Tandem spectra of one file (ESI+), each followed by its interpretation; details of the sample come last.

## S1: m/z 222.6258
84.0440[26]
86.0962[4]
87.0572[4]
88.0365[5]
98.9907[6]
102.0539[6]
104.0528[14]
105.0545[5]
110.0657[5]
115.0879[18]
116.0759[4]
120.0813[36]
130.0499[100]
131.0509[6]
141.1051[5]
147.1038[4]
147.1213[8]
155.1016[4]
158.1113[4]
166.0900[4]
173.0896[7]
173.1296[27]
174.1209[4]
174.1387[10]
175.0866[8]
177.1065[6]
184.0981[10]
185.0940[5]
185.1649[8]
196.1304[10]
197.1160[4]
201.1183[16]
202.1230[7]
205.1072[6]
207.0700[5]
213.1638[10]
No confident match or formula. It comes off at 1.5 min.

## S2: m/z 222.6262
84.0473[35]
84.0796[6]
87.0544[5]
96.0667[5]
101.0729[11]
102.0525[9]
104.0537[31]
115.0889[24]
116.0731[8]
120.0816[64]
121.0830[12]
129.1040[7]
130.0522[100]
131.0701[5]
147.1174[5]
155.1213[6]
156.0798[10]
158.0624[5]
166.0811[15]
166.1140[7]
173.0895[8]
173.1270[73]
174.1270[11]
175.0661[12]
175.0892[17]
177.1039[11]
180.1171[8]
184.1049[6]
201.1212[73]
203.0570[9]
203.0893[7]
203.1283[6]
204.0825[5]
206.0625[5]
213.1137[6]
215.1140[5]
No confident match or formula. It comes off at 1.5 min.

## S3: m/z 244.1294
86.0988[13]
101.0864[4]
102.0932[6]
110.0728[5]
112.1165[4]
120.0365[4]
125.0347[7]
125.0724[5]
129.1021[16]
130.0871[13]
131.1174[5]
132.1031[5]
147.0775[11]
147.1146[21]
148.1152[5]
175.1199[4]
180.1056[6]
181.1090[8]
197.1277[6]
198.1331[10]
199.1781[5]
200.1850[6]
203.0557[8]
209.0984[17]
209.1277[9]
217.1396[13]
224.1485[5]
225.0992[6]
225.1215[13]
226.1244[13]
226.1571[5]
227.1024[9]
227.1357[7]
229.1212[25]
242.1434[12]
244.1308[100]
Neutral losses: NH3 to 227.1024. Small ions: 125.0724 C6H9N2O+. It comes off at 1.5 min.

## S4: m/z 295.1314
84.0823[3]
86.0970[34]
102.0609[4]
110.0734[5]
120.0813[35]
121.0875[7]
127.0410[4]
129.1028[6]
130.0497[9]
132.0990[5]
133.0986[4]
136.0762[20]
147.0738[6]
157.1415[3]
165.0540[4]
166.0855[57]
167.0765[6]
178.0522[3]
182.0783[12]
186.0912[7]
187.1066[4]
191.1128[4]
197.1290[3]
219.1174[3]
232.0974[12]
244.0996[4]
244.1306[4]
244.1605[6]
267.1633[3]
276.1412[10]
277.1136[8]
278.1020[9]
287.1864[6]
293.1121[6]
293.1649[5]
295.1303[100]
Tentatively Glutamylphenylalanine, NC(CCC(=O)NC(Cc1ccccc1)C(=O)O)C(=O)O (C14H18N2O5, [M+H]+). This scan alone may not settle the call. Estimated probability 0.52. It comes off at 1.6 min.
Structure candidates for C14H18N2O5 [M+H]+, most likely first: Glutamylphenylalanine, NC(CCC(=O)NC(Cc1ccccc1)C(=O)O)C(=O)O: 0.52; none of these: 0.48
Assigned peaks: 84.0823 C5H10N+; 86.0970 C5H12N+; 120.0813 C8H10N+; 129.1028 C6H13N2O+; 130.0497 C5H8NO3+; 133.0986 C5H13N2O2+; 136.0762 C8H10NO+; 165.0540 C9H9O3+; 166.0855 C9H12NO2+; 186.0912 C12H12NO+; 187.1066 C8H15N2O3+; 197.1290 C10H17N2O2+; 232.0974 C13H14NO3+; 278.1020 C14H16NO5+; 295.1303 C14H19N2O5+ (precursor)

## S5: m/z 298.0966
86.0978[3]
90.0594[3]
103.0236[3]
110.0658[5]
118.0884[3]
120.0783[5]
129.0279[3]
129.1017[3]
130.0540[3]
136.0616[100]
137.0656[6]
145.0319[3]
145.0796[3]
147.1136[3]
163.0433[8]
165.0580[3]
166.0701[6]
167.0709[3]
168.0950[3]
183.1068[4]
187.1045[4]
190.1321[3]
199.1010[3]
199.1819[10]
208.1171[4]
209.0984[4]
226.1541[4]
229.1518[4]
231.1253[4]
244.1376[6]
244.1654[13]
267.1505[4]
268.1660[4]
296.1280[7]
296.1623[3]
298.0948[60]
Tentatively 5'-methylthioadenosine, CSCC1OC(n2cnc3c(N)ncnc32)C(O)C1O (C11H15N5O3S, [M+H]+). Estimated probability 0.52. It comes off at 1.6 min.
Structure candidates for C11H15N5O3S [M+H]+, most likely first: 5'-methylthioadenosine, CSCC1OC(n2cnc3c(N)ncnc32)C(O)C1O: 0.52; CSC1C(O)C(CO)OC1n1cnc2c(N)ncnc21: 0.07; CC1(n2cnc3c(N)ncnc32)OC(CO)C(O)C1S: 0.03; none of these: 0.38
Assigned peaks: 136.0616 C5H6N5+; 163.0433 C6H11O3S+; 166.0701 C9H12NS+; 298.0948 C11H16N5O3S+ (precursor)

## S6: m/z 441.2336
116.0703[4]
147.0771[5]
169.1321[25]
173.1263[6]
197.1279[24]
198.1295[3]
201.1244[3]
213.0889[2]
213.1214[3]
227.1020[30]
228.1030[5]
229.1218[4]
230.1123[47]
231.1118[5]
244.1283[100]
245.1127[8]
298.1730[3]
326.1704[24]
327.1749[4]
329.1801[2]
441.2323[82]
Ion C20H33N4O7+, likely [M+H]+ of C20H32N4O7; structure open. Estimated probability 0.82. It comes off at 1.6 min.
Structure candidates for C20H32N4O7 [M+H]+, most likely first: CC(C)C(NC(=O)C1CCCN1)C(=O)NC(CCC(=O)O)C(=O)N1CCCC1C(=O)O (in silico): 0.11; none of these: 0.89
Assigned peaks: 147.0771 C5H11N2O3+; 169.1321 C9H17N2O+; 173.1263 C8H17N2O2+; 197.1279 C10H17N2O2+; 227.1020 C10H15N2O4+; 230.1123 C9H16N3O4+; 231.1118 C13H15N2O2+; 244.1283 C10H18N3O4+; 245.1127 C10H17N2O5+; 326.1704 C15H24N3O5+; 441.2323 C20H33N4O7+ (precursor)

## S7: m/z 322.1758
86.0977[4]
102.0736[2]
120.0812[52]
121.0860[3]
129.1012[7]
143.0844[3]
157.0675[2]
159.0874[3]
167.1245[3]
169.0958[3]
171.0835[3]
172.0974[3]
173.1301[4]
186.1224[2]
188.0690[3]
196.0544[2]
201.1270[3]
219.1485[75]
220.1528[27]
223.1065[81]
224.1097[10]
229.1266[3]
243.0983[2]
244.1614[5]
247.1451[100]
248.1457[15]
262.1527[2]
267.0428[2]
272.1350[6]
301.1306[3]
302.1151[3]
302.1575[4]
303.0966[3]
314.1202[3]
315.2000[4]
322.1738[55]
Likely Val-Phe-Gly, CC(C)C(N)C(=O)NC(Cc1ccccc1)C(=O)NCC(=O)O or a close isomer (C16H23N3O4, [M+H]+). Estimated probability 0.76. It comes off at 1.7 min.
Structure candidates for C16H23N3O4 [M+H]+, most likely first: Val-Phe-Gly, CC(C)C(N)C(=O)NC(Cc1ccccc1)C(=O)NCC(=O)O: 0.76; none of these: 0.24
Assigned peaks: 120.0812 C8H10N+; 129.1012 C6H13N2O+; 219.1485 C13H19N2O+; 223.1065 C11H15N2O3+; 247.1451 C14H19N2O2+; 322.1738 C16H24N3O4+ (precursor)

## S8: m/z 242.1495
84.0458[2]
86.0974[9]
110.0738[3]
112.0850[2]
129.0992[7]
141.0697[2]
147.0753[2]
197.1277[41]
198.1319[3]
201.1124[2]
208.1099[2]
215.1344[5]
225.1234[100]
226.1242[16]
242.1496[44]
Likely CC(C)CC1NC(=O)C(CCC(N)=O)NC1=O or a close isomer (C11H19N3O3, [M+H]+). Estimated probability 0.70. It comes off at 1.7 min.
Structure candidates for C11H19N3O3 [M+H]+, most likely first: CC(C)CC1NC(=O)C(CCC(N)=O)NC1=O: 0.70; none of these: 0.30
Assigned peaks: 86.0974 C5H12N+; 197.1277 C10H17N2O2+; 225.1234 C11H17N2O3+; 242.1496 C11H20N3O3+ (precursor)

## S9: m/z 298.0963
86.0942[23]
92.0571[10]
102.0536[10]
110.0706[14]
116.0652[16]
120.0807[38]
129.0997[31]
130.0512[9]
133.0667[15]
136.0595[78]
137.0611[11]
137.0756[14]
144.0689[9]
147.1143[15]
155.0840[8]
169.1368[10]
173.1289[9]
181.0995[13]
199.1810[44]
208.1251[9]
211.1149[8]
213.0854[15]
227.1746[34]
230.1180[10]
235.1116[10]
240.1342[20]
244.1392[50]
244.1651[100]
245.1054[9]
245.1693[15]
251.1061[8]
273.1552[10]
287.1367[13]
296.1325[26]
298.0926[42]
Ion formula probably C11H16N5O3S+. This scan alone may not settle the call. Much of the strong signal is not assigned to this ion. It comes off at 1.7 min.

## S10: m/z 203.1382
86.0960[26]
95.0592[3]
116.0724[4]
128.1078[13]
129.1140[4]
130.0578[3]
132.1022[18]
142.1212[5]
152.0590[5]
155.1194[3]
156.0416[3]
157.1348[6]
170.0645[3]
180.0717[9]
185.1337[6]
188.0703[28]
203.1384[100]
Ion C9H19N2O3+, likely [M+H]+ of C9H18N2O3; structure open. Estimated probability 0.90. It comes off at 1.7 min.
Structure candidates for C9H18N2O3 [M+H]+, most likely first: Ala-Ile, CCC(C)C(NC(=O)C(C)N)C(=O)O: 0.13; Ala-Leu, CC(C)CC(NC(=O)C(C)N)C(=O)O: 0.06; H-Beta-Ala-Leu-OH, CC(C)CC(NC(=O)CCN)C(=O)O: 0.04; none of these: 0.77
Assigned peaks: 86.0960 C5H12N+; 95.0592 C5H7N2+; 128.1078 C7H14NO+; 132.1022 C6H14NO2+; 142.1212 C8H16NO+; 155.1194 C8H15N2O+; 157.1348 C8H17N2O+; 203.1384 C9H19N2O3+ (precursor)

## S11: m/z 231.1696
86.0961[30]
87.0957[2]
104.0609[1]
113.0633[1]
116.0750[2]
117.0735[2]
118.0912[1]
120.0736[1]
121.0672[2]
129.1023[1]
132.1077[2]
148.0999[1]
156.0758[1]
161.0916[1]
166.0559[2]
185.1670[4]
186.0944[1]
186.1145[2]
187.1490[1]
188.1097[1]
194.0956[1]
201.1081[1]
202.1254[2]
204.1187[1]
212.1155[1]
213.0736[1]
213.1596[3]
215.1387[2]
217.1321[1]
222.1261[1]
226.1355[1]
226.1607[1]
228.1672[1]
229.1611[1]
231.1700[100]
Ion C11H23N2O3+, likely [M+H]+ of C11H22N2O3; structure open. This scan alone may not settle the call. Estimated probability 0.93. It comes off at 1.7 min.
Structure candidates for C11H22N2O3 [M+H]+, most likely first: CCCCNCC(=O)NC(C(=O)O)C(C)C: 0.30; Leucylvaline, CC(C)CC(N)C(=O)NC(C(=O)O)C(C)C: 0.11; H-Ile-Val-OH, CCC(C)C(N)C(=O)NC(C(=O)O)C(C)C: 0.06; Valylleucine, CC(C)CC(NC(=O)C(N)C(C)C)C(=O)O: 0.04; none of these: 0.49
Assigned peaks: 86.0961 C5H12N+; 161.0916 C6H13N2O3+; 213.1596 C11H21N2O2+; 215.1387 C10H19N2O3+; 231.1700 C11H23N2O3+ (precursor)

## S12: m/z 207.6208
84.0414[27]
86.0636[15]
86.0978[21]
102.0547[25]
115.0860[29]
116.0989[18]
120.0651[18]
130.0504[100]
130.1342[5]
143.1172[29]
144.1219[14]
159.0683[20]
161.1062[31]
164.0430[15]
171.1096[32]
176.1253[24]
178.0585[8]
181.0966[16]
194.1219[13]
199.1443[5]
No annotation. It comes off at 1.8 min.

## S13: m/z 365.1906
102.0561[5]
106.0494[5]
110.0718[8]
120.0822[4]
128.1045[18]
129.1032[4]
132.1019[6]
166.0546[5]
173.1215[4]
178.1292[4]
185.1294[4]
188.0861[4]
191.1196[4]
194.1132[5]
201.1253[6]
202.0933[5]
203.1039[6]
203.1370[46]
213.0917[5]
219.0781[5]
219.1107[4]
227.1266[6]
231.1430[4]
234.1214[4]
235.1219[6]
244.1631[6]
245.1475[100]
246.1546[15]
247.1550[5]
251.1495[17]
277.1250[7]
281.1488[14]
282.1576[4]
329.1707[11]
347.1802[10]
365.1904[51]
Neutral losses: H2O to 347.1802, 2 H2O to 329.1707, C6H10O5 to 203.1370. Small ions: 106.0494 C3H8NO3+. It comes off at 1.8 min.

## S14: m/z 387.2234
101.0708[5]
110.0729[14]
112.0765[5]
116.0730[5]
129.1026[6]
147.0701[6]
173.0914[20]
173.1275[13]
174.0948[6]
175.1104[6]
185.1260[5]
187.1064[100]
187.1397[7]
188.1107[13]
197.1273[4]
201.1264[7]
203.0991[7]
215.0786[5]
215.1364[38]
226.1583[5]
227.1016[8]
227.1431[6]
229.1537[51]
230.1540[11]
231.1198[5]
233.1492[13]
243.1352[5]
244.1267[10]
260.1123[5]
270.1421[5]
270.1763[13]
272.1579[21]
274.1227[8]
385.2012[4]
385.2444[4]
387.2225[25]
Ion C17H31N4O6+, likely [M+H]+ of C17H30N4O6; structure open. Estimated probability 0.83. It comes off at 1.8 min.
Assigned peaks: 101.0708 C4H9N2O+; 129.1026 C6H13N2O+; 173.0914 C7H13N2O3+; 173.1275 C8H17N2O2+; 175.1104 C12H15O+; 185.1260 C9H17N2O2+; 187.1064 C8H15N2O3+; 197.1273 C10H17N2O2+; 201.1264 C14H17O+; 215.1364 C10H19N2O3+; 226.1583 C16H20N+; 227.1016 C10H15N2O4+; 229.1537 C11H21N2O3+; 230.1540 C15H20NO+; 231.1198 C11H19O5+; 233.1492 C10H21N2O4+; 244.1267 C10H18N3O4+; 260.1123 C11H18NO6+; 270.1421 C12H20N3O4+; 272.1579 C12H22N3O4+; 387.2225 C17H31N4O6+ (precursor)

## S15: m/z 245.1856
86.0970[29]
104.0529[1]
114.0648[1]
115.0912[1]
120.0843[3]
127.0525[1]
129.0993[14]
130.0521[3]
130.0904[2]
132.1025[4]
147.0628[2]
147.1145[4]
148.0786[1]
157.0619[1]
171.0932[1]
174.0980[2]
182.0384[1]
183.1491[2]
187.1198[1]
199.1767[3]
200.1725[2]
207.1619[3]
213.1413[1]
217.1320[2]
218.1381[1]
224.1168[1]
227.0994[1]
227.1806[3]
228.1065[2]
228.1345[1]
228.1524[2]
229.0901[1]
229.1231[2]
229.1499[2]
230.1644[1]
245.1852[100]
Ion C12H25N2O3+, likely [M+H]+ of C12H24N2O3; structure open. Estimated probability 0.90. It comes off at 1.8 min.
Structure candidates for C12H24N2O3 [M+H]+, most likely first: Leucylleucine, CC(C)CC(N)C(=O)NC(CC(C)C)C(=O)O: 0.10; H-Leu-Ile-OH, CCC(C)C(NC(=O)C(N)CC(C)C)C(=O)O: 0.06; none of these: 0.84
Assigned peaks: 86.0970 C5H12N+; 127.0525 C10H7+; 132.1025 C6H14NO2+; 147.1145 C6H15N2O2+; 183.1491 C10H19N2O+; 245.1852 C12H25N2O3+ (precursor)

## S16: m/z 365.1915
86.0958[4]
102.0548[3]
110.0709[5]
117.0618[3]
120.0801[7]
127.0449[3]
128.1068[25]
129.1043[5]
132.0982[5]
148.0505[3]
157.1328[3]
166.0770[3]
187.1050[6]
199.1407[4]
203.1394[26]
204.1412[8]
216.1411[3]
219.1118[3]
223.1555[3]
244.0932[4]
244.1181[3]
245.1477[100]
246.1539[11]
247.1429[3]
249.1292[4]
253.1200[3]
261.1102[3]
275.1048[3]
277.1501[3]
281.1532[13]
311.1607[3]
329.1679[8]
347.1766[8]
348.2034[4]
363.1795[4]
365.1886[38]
Ion formula probably C15H29N2O8+. The call may need more than this one scan. Estimated probability 0.56. It comes off at 1.8 min.
Assigned peaks: 86.0958 C5H12N+; 120.0801 C8H10N+; 128.1068 C7H14NO+; 203.1394 C9H19N2O3+; 245.1477 C11H21N2O4+; 329.1679 C15H25N2O6+; 347.1766 C15H27N2O7+; 365.1886 C15H29N2O8+ (precursor)

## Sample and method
Acquired on: maXis
Extract: methanol
Material: bacterial culture supernatant extract
Medium: Tryptic Soy Broth
Setting: healthy human skin isolate
Run type: medium control
Data set: Staphylococcus healthy skin isolates
Repository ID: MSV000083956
